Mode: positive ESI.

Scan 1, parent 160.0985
VERY STRONG, > 50 %: 160.098 [C7H14NO3+ precursor]
STRONG, 15–50 %: 88.077 [C4H10NO+], 158.119
MEDIUM, 4–15 %: 100.075 [C5H10NO+], 102.091 [C5H12NO+], 103.038 [C4H7O3+]
WEAK, ≤ 4 %: 82.065 [C5H8N+], 85.028 [C4H5O2+], 86.063
Annotation: C7H14NO3+; most likely C7H13NO3 as [M+H]+. No structure assigned. Confidence 0.80. Retention time: 0.3 min.

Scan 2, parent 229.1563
VERY STRONG, > 50 %: 142.087 [C7H12NO2+], 229.156 [C11H21N2O3+ precursor]
STRONG, 15–50 %: 70.065 [C4H8N+]
MEDIUM, 4–15 %: 84.081 [C5H10N+], 96.081 [C6H10N+], 114.056 [C5H8NO2+], 114.092 [C6H12NO+], 124.077 [C7H10NO+], 143.090
WEAK, ≤ 4 %: 98.060, 116.071, 121.065, 126.094, 144.115, 170.083
Annotation: Tentatively Tmap, CC(C(=O)N1CCCC1C(=O)[O-])[N+](C)(C)C (C11H21N2O3, [M]+). Confidence 0.67. Retention time: 0.3 min.
Possible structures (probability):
  0.67 Tmap, CC(C(=O)N1CCCC1C(=O)[O-])[N+](C)(C)C as [M]+
  0.03 C[N+](C)(C)CCC(=O)N1CCCC1C(=O)O as [M]+ (in silico)
  0.30 other

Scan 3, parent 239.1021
VERY STRONG, > 50 %: 148.113, 153.067 [C7H9N2O2+], 196.098
STRONG, 15–50 %: 84.081 [C5H10N+], 128.106, 144.102 [C7H14NO2+], 146.062 [C9H8NO+], 151.086 [C6H12N2NaO+], 168.102, 179.080 [C7H12N2NaO2+], 194.042 [C7H9NNaO4+], 197.091 [C7H14N2NaO3+], 239.101 [C9H16N2NaO4+ precursor]
MEDIUM, 4–15 %: 98.093, 108.045 [C6H6NO+], 128.074, 132.011, 134.095 [C7H13NNa+], 149.118, 152.032 [C5H7NNaO3+], 152.070 [C6H11NNaO2+], 155.061, 175.126, 176.067, 193.091, 195.048, 198.101, 213.163
Annotation: C9H16N2NaO4+; most likely C9H16N2O4 as [M+Na]+. No structure assigned. Class: Carboxylic acids and derivatives. This scan alone may not settle the call. Confidence 0.92. Retention time: 0.4 min.
Possible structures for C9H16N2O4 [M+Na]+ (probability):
  0.16 N-acetyltheanine, CCNC(=O)CCC(NC(C)=O)C(=O)O
  0.84 other

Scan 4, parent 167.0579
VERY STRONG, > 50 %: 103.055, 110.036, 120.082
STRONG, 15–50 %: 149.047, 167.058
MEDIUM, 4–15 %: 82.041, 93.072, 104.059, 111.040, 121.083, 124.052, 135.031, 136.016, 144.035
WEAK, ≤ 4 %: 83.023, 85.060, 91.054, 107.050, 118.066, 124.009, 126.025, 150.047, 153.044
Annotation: Likely 1-Methylxanthine, Cn1c(=O)[nH]c2nc[nH]c2c1=O (C6H6N4O2, [M+H]+). Retention time: 0.5 min.

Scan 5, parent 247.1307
VERY STRONG, > 50 %: 120.082 [C8H10N+], 136.063 [C4H10NO4+]
STRONG, 15–50 %: 84.045 [C4H6NO+]
MEDIUM, 4–15 %: 72.081 [C4H10N+], 103.055 [C8H7+], 119.037, 125.070, 132.067 [C5H10NO3+], 166.087 [C9H12NO2+], 181.100 [C9H13N2O2+], 184.099 [C9H14NO3+]
WEAK, ≤ 4 %: 86.061, 86.096, 118.089, 126.075, 130.049, 144.035, 156.104, 182.098, 183.111, 230.102, 231.069
Annotation: C10H19N2O5+; most likely C10H18N2O5 as [M+H]+. No structure assigned. Class: Carboxylic acids and derivatives. Confidence 0.80. Retention time: 0.5 min.
Possible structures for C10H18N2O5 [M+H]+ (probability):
  0.27 gamma-glutamylvaline, CC(C)C(NC(=O)CCC(N)C(=O)O)C(=O)O
  0.07 2-amino-5-[[(1S)-1-carboxybutyl]amino]-5-oxopentanoic acid, CCCC(NC(=O)CCC(N)C(=O)O)C(=O)O
  0.66 other

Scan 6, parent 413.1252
VERY STRONG, > 50 %: 136.063 [C5H6N5+]
STRONG, 15–50 %: 162.024 [C5H8NO3S+]
MEDIUM, 4–15 %: 97.028, 130.052 [C5H8NO3+], 137.048 [C5H5N4O+], 137.068, 181.099 [C9H13N2O2+], 239.102
WEAK, ≤ 4 %: 84.047, 98.033, 119.037, 154.033, 218.051, 267.083
Annotation: C15H21N6O6S+; most likely C15H20N6O6S as [M+H]+. No structure assigned. Class: 5'-deoxyribonucleosides. This scan alone may not settle the call. Confidence 0.87. Retention time: 0.5 min.
Possible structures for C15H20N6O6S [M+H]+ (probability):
  0.18 CC(=O)NC(CSCC1OC(n2cnc3c(N)ncnc32)C(O)C1O)C(=O)O (in silico)
  0.82 other

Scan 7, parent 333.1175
VERY STRONG, > 50 %: 157.084 [C6H14NaO3+], 171.065 [C6H12NaO4+]
MEDIUM, 4–15 %: 115.008, 120.082, 124.041, 133.018, 137.045 [C4H9O5+], 143.043, 146.994 [C4H3O6+], 149.059, 157.043, 158.088, 166.087, 172.063, 182.083, 183.086, 185.080, 186.984, 187.028, 205.041, 223.054, 333.114 [C12H22NaO9+ precursor]
Annotation: Best ion formula, uncertain: C12H22NaO9+. Confidence 0.70. Retention time: 0.6 min.

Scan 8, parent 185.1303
VERY STRONG, > 50 %: 98.061 [C5H8NO+], 126.093 [C7H12NO+ from *CCCN1CCCC1=O]
MEDIUM, 4–15 %: 125.110 [C7H13N2+], 127.097
WEAK, ≤ 4 %: 70.065, 99.065, 143.119
Annotation: Likely N-[3-(2-oxopyrrolidin-1-yl)propyl]acetamide, CC(=O)NCCCN1CCCC1=O (C9H16N2O2, [M+H]+). Class: Pyrrolidines. Confidence 0.77. Retention time: 0.8 min.
Possible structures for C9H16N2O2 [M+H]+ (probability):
  0.77 N-[3-(2-oxopyrrolidin-1-yl)propyl]acetamide, CC(=O)NCCCN1CCCC1=O
  0.23 other

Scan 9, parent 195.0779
VERY STRONG, > 50 %: 120.045 [C7H6NO+ from *C(=O)c1ccc(N)cc1]
STRONG, 15–50 %: 92.050 [C6H6N+ from *c1ccc(N)cc1], 121.030 [C7H5O2+]
MEDIUM, 4–15 %: 65.040 [C5H5+], 111.045 [C6H7O2+], 140.047
WEAK, ≤ 4 %: 93.035, 107.050, 122.031, 182.044
Annotation: Likely 4-Aminohippuric acid, Nc1ccc(C(=O)NCC(=O)O)cc1 (C9H10N2O3, [M+H]+). Class: Benzene and substituted derivatives. Confidence 0.81. Retention time: 0.8 min.
Possible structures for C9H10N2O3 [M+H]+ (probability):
  0.81 4-Aminohippuric acid, Nc1ccc(C(=O)NCC(=O)O)cc1
  0.19 other

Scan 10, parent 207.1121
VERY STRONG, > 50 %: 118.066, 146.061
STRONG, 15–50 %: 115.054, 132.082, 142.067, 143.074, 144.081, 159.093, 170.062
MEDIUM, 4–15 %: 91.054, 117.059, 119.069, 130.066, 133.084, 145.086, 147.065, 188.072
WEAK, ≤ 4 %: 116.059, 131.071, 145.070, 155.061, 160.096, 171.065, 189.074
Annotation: Best ion formula, uncertain: C9H16N2NaO2+. Another ion of the same compound would help confirm this. Much of the strong signal is not assigned to this ion. Retention time: 0.9 min.

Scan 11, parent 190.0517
VERY STRONG, > 50 %: 144.046 [C9H6NO+], 146.063, 162.057 [C9H8NO2+]
STRONG, 15–50 %: 116.050 [C8H6N+], 163.061
MEDIUM, 4–15 %: 89.040 [C7H5+], 103.058, 117.057, 118.065 [C8H8N+], 119.051 [C8H7O+], 145.048
WEAK, ≤ 4 %: 120.082, 135.047, 147.065, 164.063, 190.052 [C10H8NO3+ precursor]
Annotation: Likely Kynurenic acid, O=C(O)c1cc(=O)c2ccccc2[nH]1 (C10H7NO3, [M+H]+). Class: Quinolines and derivatives. Confidence 0.75. Retention time: 1.5 min.
Possible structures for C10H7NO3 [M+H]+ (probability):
  0.75 Kynurenic acid, O=C(O)c1cc(=O)c2ccccc2[nH]1
  0.05 8-hydroxy-2-quinolinecarboxylic acid, O=C(O)c1ccc2cccc(O)c2n1
  0.20 other

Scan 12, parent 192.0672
VERY STRONG, > 50 %: 146.061 [C9H8NO+]
MEDIUM, 4–15 %: 91.054 [C7H7+], 93.036 [C6H5O+], 107.049 [C7H7O+], 116.050 [C8H6N+], 118.066 [C8H8N+], 119.050 [C8H7O+], 120.081 [C8H10N+], 125.058, 128.052 [C9H6N+], 135.045 [C8H7O2+], 144.045 [C9H6NO+], 145.048, 147.064, 153.054 [C8H9O3+], 162.057 [C9H8NO2+]
WEAK, ≤ 4 %: 65.041
Annotation: Tentatively 5-hydroxyindole-3-acetic acid, O=C(O)Cc1c[nH]c2ccc(O)cc12 (C10H9NO3, [M+H]+). Class: Indoles and derivatives. Confidence 0.61. Retention time: 1.5 min.
Possible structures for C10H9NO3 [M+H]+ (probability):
  0.61 5-hydroxyindole-3-acetic acid, O=C(O)Cc1c[nH]c2ccc(O)cc12
  0.39 other

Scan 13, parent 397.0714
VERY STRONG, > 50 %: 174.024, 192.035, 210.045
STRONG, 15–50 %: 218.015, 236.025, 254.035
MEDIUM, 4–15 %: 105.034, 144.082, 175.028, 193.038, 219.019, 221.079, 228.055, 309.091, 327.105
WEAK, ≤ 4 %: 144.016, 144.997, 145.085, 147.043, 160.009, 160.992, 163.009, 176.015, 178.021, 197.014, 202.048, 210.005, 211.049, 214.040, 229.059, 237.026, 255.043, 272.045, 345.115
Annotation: Formula candidates: C16H17N2O8S+ (96% of fragment height). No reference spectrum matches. Retention time: 1.7 min.

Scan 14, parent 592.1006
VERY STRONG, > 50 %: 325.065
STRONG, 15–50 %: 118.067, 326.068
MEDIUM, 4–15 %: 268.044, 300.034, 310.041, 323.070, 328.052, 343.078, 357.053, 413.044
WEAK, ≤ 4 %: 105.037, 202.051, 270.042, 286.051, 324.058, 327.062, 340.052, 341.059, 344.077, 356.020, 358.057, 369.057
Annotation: Small ions: 118.067 C8H8N+. Formula candidates: C22H26NO16S+ (100% of fragment height); C25H22NO16+ (97% of fragment height). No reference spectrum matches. Retention time: 1.7 min.

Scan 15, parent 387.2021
VERY STRONG, > 50 %: 133.102 [C10H13+], 175.150 [C13H19+]
STRONG, 15–50 %: 119.087 [C9H11+], 135.118 [C10H15+]
MEDIUM, 4–15 %: 95.085 [C7H11+], 105.070 [C8H9+], 107.086 [C8H11+], 120.090, 123.116 [C9H15+], 134.107, 136.120, 176.152, 193.161 [C13H21O+], 209.115, 215.126, 299.073
WEAK, ≤ 4 %: 79.056, 113.024, 131.035, 141.018, 147.119, 177.158, 211.132, 227.057, 257.068, 281.059, 385.150
Annotation: C19H31O8+; most likely C19H30O8 as [M+H]+. No structure assigned. Confidence 0.81. Retention time: 2.6 min.

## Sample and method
Organism: Homo sapiens
Acquired on: maXis
Preparation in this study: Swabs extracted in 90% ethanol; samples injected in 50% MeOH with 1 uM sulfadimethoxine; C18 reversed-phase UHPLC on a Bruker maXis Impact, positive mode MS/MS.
This injection: method: C18 RP-UHPLC, positive, Bruker maXis Impact; material: urine; treatment: after probiotic supplement; clinical group: pregnant
Dataset: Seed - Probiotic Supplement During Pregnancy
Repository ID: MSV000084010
